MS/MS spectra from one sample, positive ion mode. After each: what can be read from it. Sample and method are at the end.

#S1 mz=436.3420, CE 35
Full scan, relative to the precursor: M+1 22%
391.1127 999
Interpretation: Tentative composition C26H46NO4+. Much of the strong signal is not assigned to this ion. Elutes at 36.0 min.

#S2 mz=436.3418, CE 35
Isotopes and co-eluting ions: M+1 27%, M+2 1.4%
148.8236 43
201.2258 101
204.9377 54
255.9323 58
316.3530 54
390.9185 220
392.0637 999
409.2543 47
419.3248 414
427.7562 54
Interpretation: Tentative composition C26H46NO4+. Much of the strong signal is not assigned to this ion. Elutes at 36.0 min.

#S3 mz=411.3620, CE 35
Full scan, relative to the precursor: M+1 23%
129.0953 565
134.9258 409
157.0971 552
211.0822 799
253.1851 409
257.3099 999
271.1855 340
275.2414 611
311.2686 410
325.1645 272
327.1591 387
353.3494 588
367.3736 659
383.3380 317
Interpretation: Mass differences fit CO2 to 367.3736. Elutes at 36.1 min.

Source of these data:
Instrument: LTQ-FT (Thermo Fisher Scientific)
Sample: blank or medium control
Title: LC-MS analysis of parsley
Accession: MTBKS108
